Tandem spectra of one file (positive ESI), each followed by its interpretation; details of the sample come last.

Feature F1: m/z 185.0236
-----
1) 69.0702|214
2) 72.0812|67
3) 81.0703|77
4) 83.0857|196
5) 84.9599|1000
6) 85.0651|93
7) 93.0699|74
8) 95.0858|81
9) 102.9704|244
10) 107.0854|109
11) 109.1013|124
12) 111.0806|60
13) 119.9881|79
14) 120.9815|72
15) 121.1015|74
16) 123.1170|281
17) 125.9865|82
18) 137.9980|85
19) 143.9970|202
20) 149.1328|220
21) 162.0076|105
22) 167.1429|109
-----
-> Probably not a sample metabolite as such: calcium adduct ion, CaC5H9N2O3+. A better scan would help confirm this. It comes off at 3.0 min.

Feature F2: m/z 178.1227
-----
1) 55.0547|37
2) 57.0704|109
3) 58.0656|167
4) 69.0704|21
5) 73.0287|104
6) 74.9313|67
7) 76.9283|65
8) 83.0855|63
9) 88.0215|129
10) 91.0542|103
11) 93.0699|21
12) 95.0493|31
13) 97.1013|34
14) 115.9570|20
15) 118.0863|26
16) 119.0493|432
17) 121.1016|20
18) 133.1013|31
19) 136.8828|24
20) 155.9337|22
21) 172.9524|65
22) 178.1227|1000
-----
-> C11H16NO+; most likely C11H15NO as [M+H]+. No structure assigned. It comes off at 2.8 min.
Assigned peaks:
- 178.1227 C11H16NO+ precursor
- 133.1013 C10H13+ (loss of CH3NO)
- 121.1016 C9H13+ (loss of C2H3NO)
- 119.0493 C8H7O+ (loss of C3H9N)
- 97.1013 C7H13+ (loss of C4H3NO)
- 95.0493 C6H7O+ (loss of C5H9N)
- 93.0699 C7H9+ (loss of C4H7NO)
- 91.0542 C7H7+ (loss of C4H9NO)
- 83.0855 C6H11+ (loss of C5H5NO)
- 69.0704 C5H9+
- 58.0656 C3H8N+
- 57.0704 C4H9+
- 55.0547 C4H7+

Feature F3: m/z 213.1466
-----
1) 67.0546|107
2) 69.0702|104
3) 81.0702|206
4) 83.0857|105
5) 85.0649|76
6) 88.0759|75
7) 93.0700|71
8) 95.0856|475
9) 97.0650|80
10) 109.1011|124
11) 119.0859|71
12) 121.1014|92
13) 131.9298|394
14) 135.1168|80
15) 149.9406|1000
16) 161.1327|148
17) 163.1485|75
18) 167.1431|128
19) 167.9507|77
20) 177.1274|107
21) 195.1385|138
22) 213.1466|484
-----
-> Small ions: 135.1168 C10H15+, 109.1011 C8H13+, 95.0856 C7H11+. Formula: undetermined. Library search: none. It comes off at 2.9 min.

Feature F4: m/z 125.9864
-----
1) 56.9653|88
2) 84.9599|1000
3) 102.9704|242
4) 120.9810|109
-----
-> Probably not a sample metabolite as such: calcium adduct ion, CaC3H4NO2+. It comes off at 3.0 min.

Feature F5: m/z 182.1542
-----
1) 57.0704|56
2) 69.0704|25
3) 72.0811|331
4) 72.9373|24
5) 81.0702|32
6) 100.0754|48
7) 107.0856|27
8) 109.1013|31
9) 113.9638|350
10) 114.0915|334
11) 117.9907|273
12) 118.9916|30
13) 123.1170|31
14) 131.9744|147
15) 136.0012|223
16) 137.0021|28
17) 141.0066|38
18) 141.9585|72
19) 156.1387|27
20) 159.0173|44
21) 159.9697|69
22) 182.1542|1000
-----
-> Composition C11H20NO+; not identified further. This ion alone may not settle the call. It comes off at 3.0 min.

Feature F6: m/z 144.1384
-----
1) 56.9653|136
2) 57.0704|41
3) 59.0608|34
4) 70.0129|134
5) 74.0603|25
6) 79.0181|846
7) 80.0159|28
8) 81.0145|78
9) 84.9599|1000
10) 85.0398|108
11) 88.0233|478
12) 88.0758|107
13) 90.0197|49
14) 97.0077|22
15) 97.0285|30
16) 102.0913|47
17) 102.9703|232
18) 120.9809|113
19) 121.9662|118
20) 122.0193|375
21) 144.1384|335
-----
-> C8H18NO+; most likely C8H17NO as [M+H]+. No structure assigned. Much of the strong signal is not assigned to this ion. It comes off at 2.9 min.

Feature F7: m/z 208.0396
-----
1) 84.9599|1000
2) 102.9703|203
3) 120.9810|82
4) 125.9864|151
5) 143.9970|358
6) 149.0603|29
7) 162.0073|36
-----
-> Probably not a sample metabolite as such: calcium adduct ion, CaC7H10N3O2+. It comes off at 2.8 min.

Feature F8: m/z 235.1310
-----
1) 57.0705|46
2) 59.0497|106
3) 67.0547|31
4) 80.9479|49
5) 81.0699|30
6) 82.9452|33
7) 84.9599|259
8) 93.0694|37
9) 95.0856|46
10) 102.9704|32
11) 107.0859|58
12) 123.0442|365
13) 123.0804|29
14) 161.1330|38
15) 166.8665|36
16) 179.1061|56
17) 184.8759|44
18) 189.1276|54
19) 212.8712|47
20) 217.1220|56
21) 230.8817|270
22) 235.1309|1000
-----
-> Tentative composition C12H20NaO3+. The call may need more than this one scan. It comes off at 2.8 min.

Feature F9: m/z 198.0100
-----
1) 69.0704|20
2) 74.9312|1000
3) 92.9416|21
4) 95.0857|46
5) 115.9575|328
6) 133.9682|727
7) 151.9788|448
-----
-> Likely inorganic or metal-containing ion. It comes off at 3.0 min.

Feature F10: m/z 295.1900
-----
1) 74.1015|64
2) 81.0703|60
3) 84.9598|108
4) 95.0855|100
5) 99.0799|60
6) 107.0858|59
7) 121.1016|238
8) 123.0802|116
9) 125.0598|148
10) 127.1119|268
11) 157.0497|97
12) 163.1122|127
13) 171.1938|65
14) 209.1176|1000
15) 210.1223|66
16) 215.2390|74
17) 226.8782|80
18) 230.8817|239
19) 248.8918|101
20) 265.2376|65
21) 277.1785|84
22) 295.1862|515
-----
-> Candidate ion formulas, none certain: C17H27O4+, score 0.81. If right, neutral C17H26O4, [M+H]+. Under C17H27O4+: fragment formulas: 209.1176 C12H17O3+, 163.1122 C11H15O+, 157.0497 C7H9O4+, 127.1119 C8H15O+, 125.0598 C7H9O2+, 123.0802 C8H11O+, 121.1016 C9H13+, 107.0858 C8H11+, 99.0799 C6H11O+, 95.0855 C7H11+, 81.0703 C6H9+. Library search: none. It comes off at 2.9 min.

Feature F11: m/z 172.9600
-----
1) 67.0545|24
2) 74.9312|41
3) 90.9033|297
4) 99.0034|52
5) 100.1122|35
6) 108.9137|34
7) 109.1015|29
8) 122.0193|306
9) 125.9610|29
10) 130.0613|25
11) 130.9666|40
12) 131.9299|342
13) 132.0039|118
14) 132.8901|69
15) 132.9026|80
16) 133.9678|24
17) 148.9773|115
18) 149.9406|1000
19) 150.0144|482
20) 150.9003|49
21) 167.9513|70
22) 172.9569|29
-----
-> Likely inorganic or metal-containing ion. It comes off at 2.8 min.

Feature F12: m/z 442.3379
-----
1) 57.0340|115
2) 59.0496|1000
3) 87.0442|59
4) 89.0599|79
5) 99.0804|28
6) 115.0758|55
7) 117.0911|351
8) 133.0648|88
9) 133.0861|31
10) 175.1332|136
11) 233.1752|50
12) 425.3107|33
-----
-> Likely PPG (7), CC(O)COC(C)COC(C)COC(C)COC(C)COC(C)COC(C)CO (C21H44O8, [M+NH4]+). It comes off at 3.0 min.
Assigned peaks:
- 233.1752 C12H25O4+
- 175.1332 C9H19O3+
- 133.0648 C9H9O+
- 117.0911 C6H13O2+
- 115.0758 C6H11O2+
- 89.0599 C4H9O2+ (*COC(C)CO)
- 87.0442 C4H7O2+
- 59.0496 C3H7O+
- 57.0340 C3H5O+
Structure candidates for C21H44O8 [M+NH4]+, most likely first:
- 0.84 PPG (7), CC(O)COC(C)COC(C)COC(C)COC(C)COC(C)COC(C)CO
- 0.03 CC(O)COCC(C)OCC(C)OCC(C)OCC(C)OCC(C)OCC(C)O
- 0.13 other

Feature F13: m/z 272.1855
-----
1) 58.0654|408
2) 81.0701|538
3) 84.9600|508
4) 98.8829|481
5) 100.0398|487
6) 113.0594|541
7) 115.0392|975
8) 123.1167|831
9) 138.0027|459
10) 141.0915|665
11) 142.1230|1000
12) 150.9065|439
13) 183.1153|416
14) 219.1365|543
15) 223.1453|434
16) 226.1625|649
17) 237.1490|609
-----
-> Composition C14H26NO4+; not identified further. A better scan would help confirm this. It comes off at 2.8 min.
Assigned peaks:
- 237.1490 C14H21O3+ (loss of H2O + NH3)
- 142.1230 C8H16NO+
- 141.0915 C8H13O2+
- 123.1167 C9H15+
- 115.0392 C5H7O3+
- 113.0594 C6H9O2+
- 100.0398 C4H6NO2+
- 81.0701 C6H9+
- 58.0654 C3H8N+

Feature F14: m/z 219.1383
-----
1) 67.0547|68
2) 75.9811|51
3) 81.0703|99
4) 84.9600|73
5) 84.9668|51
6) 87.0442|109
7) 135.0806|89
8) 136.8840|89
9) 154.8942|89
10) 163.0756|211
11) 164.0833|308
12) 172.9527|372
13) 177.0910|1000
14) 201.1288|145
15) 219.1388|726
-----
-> Tentative composition C14H19O2+. It comes off at 2.9 min.
Assigned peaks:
- 219.1388 C14H19O2+ precursor
- 201.1288 C14H17O+ (loss of H2O)
- 177.0910 C11H13O2+ (loss of C3H6)
- 164.0833 C10H12O2+•
- 163.0756 C10H11O2+ (loss of C4H8)
- 135.0806 C9H11O+ (loss of C5H8O)
- 87.0442 C4H7O2+
- 81.0703 C6H9+
- 67.0547 C5H7+
Structure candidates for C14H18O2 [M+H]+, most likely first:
- 0.21 2,2,7,7-tetramethyl-3,6-dihydrofuro[3,2-g][1]benzofuran, CC1(C)Cc2ccc3c(c2O1)OC(C)(C)C3
- 0.07 2,2-dimethyl-7-(2-methylprop-2-enoxy)-3H-1-benzofuran, C=C(C)COc1cccc2c1OC(C)(C)C2
- 0.72 other

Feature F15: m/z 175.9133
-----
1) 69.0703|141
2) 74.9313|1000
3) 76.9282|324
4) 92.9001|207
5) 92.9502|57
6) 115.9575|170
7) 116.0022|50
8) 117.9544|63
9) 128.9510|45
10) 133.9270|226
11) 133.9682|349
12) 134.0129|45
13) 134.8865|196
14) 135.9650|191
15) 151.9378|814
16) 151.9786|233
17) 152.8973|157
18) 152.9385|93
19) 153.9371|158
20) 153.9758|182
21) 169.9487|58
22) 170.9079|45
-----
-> Likely inorganic or metal-containing ion. It comes off at 2.8 min.

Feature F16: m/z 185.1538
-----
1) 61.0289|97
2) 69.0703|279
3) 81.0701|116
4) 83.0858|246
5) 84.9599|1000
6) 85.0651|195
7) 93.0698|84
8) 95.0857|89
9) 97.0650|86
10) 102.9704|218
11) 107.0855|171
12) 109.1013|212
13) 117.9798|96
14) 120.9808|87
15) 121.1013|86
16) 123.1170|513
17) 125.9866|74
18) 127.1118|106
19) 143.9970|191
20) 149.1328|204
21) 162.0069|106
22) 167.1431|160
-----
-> C11H21O2+; most likely C11H20O2 as [M+H]+. No structure assigned. It comes off at 3.0 min.
Assigned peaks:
- 167.1431 C11H19O+ (loss of H2O)
- 149.1328 C11H17+ (loss of 2 H2O)
- 127.1118 C8H15O+ (loss of C3H6O)
- 123.1170 C9H15+ (loss of C2H6O2)
- 121.1013 C9H13+ (loss of C2H8O2)
- 109.1013 C8H13+ (loss of C3H8O2)
- 107.0855 C8H11+ (loss of C3H10O2)
- 97.0650 C6H9O+ (loss of C5H12O)
- 95.0857 C7H11+ (loss of C4H10O2)
- 93.0698 C7H9+ (loss of C4H12O2)
- 85.0651 C5H9O+
- 83.0858 C6H11+
- 81.0701 C6H9+
- 69.0703 C5H9+
- 61.0289 C2H5O2+
Structure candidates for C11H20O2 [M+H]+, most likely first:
- 0.06 delta-Undecalactone, CCCCCCC1CCCC(=O)O1
- 0.05 1-(2-hydroxy-2,6,6-trimethylcyclohexyl)ethanone, CC(=O)C1C(C)(C)CCCC1(C)O
- 0.89 other

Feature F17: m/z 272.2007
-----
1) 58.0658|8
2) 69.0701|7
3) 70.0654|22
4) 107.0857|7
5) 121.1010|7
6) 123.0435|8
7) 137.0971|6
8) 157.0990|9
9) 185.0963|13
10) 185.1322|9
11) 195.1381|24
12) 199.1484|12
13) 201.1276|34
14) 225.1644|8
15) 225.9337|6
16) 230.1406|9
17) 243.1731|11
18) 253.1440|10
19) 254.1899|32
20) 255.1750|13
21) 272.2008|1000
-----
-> C18H26NO+; most likely C18H25NO as [M+H]+. No structure assigned. It comes off at 2.8 min.
Assigned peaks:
- 272.2008 C18H26NO+ precursor
- 255.1750 C18H23O+ (loss of NH3)
- 254.1899 C18H24N+ (loss of H2O)
- 225.1644 C17H21+ (loss of CH5NO)
- 201.1276 C14H17O+ (loss of C4H9N)
- 199.1484 C15H19+ (loss of C3H7NO)
- 185.1322 C14H17+ (loss of C4H9NO)
- 185.0963 C13H13O+ (loss of C5H13N)
- 137.0971 C9H13O+
- 121.1010 C9H13+
- 107.0857 C8H11+
- 70.0654 C4H8N+
- 69.0701 C5H9+
- 58.0658 C3H8N+

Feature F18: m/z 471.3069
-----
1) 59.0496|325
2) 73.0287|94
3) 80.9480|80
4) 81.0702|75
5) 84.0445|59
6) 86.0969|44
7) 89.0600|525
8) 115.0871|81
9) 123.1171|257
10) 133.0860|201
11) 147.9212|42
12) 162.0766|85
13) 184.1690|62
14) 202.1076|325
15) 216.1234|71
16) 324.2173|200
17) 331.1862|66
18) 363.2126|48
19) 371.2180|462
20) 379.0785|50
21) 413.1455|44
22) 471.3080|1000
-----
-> Tentative composition C24H43N2O7+. It comes off at 3.0 min.
Assigned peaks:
- 471.3080 C24H43N2O7+ precursor
- 371.2180 C18H31N2O6+
- 363.2126 C16H31N2O7+
- 331.1862 C15H27N2O6+
- 324.2173 C18H30NO4+
- 216.1234 C10H18NO4+
- 202.1076 C9H16NO4+
- 184.1690 C11H22NO+
- 162.0766 C6H12NO4+
- 123.1171 C9H15+
- 115.0871 C5H11N2O+
- 86.0969 C5H12N+
- 84.0445 C4H6NO+
- 81.0702 C6H9+
- 73.0287 C3H5O2+
- 59.0496 C3H7O+

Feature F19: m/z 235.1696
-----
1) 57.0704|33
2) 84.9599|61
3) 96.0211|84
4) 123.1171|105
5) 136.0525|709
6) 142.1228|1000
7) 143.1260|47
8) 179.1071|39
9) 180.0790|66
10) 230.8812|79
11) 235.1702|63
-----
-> Tentative composition C15H23O2+. Much of the strong signal is not assigned to this ion. It comes off at 2.9 min.

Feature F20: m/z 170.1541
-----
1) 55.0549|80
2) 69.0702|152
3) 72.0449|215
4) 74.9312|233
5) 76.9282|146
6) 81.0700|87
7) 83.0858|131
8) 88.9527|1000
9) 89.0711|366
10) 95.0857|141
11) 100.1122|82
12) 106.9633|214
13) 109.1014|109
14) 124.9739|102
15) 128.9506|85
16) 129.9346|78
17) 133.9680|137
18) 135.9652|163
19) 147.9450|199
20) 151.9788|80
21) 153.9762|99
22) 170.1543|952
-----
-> C10H20NO+; most likely C10H19NO as [M+H]+. No structure assigned. Much of the strong signal is not assigned to this ion. It comes off at 2.9 min.

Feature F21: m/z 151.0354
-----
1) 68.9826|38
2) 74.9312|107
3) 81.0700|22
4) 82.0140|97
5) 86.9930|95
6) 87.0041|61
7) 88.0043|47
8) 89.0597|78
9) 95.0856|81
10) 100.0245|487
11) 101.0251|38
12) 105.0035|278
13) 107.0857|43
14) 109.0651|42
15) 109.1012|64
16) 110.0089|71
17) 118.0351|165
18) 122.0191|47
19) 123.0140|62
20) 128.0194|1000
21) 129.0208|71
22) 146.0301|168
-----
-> Probably not a sample metabolite as such: magnesium adduct ion, MgC5H7N2O2+. It comes off at 3.0 min.

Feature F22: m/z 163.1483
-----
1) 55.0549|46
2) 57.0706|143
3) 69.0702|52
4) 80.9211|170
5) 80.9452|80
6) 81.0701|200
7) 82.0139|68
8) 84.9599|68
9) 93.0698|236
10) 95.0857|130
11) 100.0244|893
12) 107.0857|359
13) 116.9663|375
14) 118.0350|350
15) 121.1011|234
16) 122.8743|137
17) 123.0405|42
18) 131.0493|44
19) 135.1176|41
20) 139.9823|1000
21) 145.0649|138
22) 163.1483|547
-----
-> Composition C12H19+; not identified further. A better scan would help confirm this. Much of the strong signal is not assigned to this ion. It comes off at 2.8 min.

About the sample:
Source given for the study: environmental samples
MS platform: Q Exactive
Preparation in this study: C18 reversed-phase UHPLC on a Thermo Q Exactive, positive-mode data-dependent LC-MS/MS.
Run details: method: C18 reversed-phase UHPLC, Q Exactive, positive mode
Dataset: EMP 500 Metabolomics
